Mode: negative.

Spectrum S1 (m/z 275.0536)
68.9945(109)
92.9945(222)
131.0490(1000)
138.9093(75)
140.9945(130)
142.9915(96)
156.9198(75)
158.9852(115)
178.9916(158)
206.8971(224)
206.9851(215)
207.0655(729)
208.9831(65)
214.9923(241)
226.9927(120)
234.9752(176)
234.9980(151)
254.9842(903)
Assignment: Ion formula probably C12H12NaO6-. This ion alone may not settle the call. The spectrum may be mixed. tR 6.1 min. Energy setting: 40.

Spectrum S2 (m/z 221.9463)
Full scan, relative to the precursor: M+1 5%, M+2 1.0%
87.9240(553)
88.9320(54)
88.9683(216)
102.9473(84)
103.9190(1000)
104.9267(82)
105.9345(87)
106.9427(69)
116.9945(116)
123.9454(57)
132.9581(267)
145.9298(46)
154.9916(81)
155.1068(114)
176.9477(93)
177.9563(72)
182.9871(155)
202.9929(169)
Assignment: Likely inorganic or metal-containing ion. (p = 0.80). tR 6.1 min. Energy setting: 40.

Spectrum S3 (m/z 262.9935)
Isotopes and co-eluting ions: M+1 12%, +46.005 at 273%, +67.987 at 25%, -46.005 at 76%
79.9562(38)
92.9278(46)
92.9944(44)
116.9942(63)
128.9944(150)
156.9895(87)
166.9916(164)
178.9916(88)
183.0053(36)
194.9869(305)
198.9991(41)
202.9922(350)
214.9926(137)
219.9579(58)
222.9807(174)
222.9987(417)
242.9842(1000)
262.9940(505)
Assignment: Ion formula probably C11HF6O-. This ion alone may not settle the call. tR 6.1 min. Energy setting: 40.

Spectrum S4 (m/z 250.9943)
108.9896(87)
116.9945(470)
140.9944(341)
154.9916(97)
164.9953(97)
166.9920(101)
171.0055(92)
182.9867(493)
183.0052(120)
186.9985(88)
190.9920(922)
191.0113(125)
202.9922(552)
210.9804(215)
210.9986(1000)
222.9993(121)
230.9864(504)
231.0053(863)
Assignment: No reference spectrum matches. Formula: undetermined. Precursor loses HF to 230.9864. The spectrum may be mixed. tR 6.1 min. Energy setting: 40.

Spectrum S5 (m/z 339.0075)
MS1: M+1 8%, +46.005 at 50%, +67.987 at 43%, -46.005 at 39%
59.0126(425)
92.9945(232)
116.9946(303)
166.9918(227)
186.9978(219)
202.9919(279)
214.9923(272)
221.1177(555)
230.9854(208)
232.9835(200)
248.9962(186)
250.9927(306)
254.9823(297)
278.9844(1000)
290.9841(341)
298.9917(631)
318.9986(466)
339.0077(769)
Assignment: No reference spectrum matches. Formula: undetermined. Precursor loses HF to 318.9986, C2H4O2 to 278.9844. tR 6.1 min. Energy setting: 40.

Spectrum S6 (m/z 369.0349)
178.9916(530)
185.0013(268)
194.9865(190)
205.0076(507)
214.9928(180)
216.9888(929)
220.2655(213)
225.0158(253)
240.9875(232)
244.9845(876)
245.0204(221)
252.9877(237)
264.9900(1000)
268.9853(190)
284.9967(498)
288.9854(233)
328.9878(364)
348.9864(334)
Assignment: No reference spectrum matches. Formula candidates: C9H13N4O10S-, score 0.08. The spectrum may be mixed. tR 6.1 min. Energy setting: 40.

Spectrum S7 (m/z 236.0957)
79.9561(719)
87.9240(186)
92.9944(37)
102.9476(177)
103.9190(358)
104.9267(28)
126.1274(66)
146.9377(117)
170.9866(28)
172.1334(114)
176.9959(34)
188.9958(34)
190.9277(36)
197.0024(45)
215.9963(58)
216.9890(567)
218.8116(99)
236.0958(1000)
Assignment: Likely formula C9H19NO4S ([M-H]-, ion C9H18NO4S-). The spectrum may be mixed. tR 6.1 min. Energy setting: 40.

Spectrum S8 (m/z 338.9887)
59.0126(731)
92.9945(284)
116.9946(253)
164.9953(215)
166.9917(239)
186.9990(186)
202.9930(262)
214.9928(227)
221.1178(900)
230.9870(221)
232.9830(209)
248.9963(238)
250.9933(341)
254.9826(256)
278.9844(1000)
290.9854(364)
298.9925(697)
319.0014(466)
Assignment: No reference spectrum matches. Formula: undetermined. Precursor loses CH4S to 290.9854. The spectrum may be mixed. tR 6.2 min. Energy setting: 40.

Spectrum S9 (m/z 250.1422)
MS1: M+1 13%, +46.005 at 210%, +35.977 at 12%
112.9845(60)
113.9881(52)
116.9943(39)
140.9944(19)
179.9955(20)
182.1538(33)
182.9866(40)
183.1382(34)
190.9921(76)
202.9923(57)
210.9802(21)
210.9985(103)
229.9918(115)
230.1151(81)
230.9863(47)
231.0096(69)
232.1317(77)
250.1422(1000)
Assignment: Composition C12H21NNaO3-; not identified further. This ion alone may not settle the call. tR 6.2 min. Energy setting: 40.

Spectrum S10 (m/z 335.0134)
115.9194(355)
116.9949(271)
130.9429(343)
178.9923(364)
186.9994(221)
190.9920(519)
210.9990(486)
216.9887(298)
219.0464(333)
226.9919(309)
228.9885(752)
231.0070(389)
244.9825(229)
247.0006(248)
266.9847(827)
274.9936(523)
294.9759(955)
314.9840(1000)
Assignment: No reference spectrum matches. Formula: undetermined. Precursor loses C2H4O2 to 274.9936. The spectrum may be mixed. tR 6.2 min. Energy setting: 40.

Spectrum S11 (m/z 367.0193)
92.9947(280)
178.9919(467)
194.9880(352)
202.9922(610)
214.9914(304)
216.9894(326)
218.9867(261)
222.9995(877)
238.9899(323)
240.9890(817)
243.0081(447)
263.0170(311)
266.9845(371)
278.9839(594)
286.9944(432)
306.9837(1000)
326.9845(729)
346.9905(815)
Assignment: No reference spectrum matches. Formula candidates: C12H16ClN2O5S2-, score 0.11. The spectrum may be mixed. tR 6.2 min. Energy setting: 40.

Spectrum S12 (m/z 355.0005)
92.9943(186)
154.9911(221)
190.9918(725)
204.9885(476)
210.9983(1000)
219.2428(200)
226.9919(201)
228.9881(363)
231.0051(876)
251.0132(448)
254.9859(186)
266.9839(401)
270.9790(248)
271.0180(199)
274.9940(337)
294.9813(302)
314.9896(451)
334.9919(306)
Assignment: Reads as cobalt adduct ion (CoC9H16N2O7S-). (p = 0.51) The spectrum may be mixed. tR 6.2 min. Energy setting: 40.

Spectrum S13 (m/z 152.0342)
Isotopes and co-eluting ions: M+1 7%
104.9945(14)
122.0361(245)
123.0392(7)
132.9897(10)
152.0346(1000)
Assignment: Likely formula C7H7NO3 ([M-H]-, ion C7H6NO3-). tR 6.2 min. Energy setting: 40.

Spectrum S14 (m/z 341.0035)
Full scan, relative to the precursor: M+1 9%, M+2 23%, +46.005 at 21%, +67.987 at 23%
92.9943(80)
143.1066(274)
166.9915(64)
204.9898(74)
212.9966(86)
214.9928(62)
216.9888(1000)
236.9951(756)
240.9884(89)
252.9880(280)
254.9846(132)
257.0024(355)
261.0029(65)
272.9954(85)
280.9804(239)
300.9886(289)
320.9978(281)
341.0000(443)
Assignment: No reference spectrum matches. Formula: undetermined. Precursor loses HF to 320.9978, C2H4O2 to 280.9804. tR 6.2 min. Energy setting: 40.

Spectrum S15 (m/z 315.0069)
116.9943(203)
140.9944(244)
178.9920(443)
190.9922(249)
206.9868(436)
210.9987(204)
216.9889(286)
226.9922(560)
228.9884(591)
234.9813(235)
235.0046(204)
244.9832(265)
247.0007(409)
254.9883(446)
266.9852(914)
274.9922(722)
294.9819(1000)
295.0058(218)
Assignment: Reads as cobalt adduct ion (CoC7H16N2O6S-). (p = 0.58) The spectrum may be mixed. tR 6.2 min. Energy setting: 40.

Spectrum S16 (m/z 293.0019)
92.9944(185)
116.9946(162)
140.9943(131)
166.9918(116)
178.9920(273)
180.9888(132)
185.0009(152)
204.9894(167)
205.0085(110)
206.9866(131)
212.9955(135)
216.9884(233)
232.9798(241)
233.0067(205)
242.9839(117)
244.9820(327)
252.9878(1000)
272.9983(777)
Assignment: Likely metal adduct ion. (p = 0.55) The spectrum may be mixed. tR 6.2 min. Energy setting: 40.

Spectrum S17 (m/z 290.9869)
92.9947(78)
116.9946(90) = C5F3-
154.9919(114)
166.9919(133)
174.9985(75)
186.9984(206)
202.9922(283)
204.9887(406)
207.0059(79)
222.9997(194)
223.0964(109)
230.9859(203)
240.9879(122)
242.9827(77)
250.9935(413)
270.9812(298)
271.0096(179)
290.9885(1000) = precursor
Assignment: Ion formula probably C12HF6O2-. This ion alone may not settle the call. (p = 0.65) The spectrum may be mixed. tR 6.2 min. Energy setting: 40.

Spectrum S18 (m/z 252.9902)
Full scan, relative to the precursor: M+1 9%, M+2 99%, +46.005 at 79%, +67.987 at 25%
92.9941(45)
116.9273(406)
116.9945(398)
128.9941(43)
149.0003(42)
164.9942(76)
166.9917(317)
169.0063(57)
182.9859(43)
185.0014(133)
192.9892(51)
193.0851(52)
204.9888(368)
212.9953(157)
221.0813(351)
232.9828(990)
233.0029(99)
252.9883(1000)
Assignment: Reads as copper adduct ion (CuC9H11O3Na-). (p = 0.60). tR 6.2 min. Energy setting: 40.

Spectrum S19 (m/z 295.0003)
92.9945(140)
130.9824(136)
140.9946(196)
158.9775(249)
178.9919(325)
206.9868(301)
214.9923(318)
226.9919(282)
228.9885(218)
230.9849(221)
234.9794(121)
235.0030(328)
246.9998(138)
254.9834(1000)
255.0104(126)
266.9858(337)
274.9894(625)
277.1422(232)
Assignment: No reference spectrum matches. Formula: undetermined. The spectrum may be mixed. tR 6.2 min. Energy setting: 40.

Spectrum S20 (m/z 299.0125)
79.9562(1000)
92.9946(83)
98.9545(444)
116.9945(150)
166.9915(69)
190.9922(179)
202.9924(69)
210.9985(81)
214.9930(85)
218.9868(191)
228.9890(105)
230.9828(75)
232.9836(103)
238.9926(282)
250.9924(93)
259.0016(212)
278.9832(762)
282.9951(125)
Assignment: Likely inorganic or metal-containing ion. A better scan would help confirm this. (p = 0.78) The spectrum may be mixed. tR 6.2 min. Energy setting: 40.

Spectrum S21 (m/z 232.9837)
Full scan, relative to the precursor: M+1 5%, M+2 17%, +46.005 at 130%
68.9943(34) = CF3-
116.9945(478) = C5F3-
136.9307(65)
144.9886(52)
152.9938(50)
164.9264(116)
164.9953(101)
166.9915(321) = C6F5- loss of CF2O
172.9837(48)
173.0005(105)
182.9852(47) = C6F5O- loss of CF2
185.0004(102)
192.9901(76)
193.0078(81)
204.9889(361) = C6F7- loss of CO
212.9955(178)
213.0145(73)
232.9824(1000) = precursor
Assignment: Ion formula probably C7F7O-. (p = 0.66). tR 6.2 min. Energy setting: 40.

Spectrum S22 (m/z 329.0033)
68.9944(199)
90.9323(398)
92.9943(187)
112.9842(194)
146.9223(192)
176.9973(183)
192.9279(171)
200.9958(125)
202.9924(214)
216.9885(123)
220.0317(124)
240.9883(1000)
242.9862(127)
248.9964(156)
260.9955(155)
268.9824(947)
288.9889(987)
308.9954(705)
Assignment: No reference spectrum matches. Formula: undetermined. Precursor loses HF to 308.9954, C2H4O2 to 268.9824. The spectrum may be mixed. tR 6.3 min. Energy setting: 40.

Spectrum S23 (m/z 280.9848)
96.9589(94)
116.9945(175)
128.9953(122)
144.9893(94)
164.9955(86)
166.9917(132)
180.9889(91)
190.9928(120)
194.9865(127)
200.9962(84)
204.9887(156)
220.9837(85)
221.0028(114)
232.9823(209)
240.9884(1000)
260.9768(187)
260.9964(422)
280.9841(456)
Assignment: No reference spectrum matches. Formula: undetermined. The spectrum may be mixed. tR 6.3 min. Energy setting: 40.

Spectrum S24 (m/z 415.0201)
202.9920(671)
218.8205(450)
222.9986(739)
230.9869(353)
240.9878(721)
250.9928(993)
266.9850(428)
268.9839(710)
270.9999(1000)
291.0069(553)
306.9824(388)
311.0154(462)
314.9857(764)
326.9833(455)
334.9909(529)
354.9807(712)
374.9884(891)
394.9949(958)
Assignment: Likely metal adduct ion. (p = 0.60) The spectrum may be mixed. tR 6.3 min. Energy setting: 40.

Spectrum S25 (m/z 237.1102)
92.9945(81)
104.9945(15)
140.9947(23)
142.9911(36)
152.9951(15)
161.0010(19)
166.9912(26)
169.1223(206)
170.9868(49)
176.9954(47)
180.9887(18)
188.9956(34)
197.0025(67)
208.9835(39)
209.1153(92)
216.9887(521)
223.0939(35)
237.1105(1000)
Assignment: Composition C11H18NaO4-; not identified further. This ion alone may not settle the call. The spectrum may be mixed. tR 6.3 min. Energy setting: 40.

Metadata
Source: Edwardsiella tarda
Mass spectrometer: Agilent 6470A
Time: 5 h
Material: Bacterial cells
Medium: M9 minimal medium
Strain: ATCC 15947
Treatment: exogenous L-arginine
This injection: sample source: Wild-type
Title: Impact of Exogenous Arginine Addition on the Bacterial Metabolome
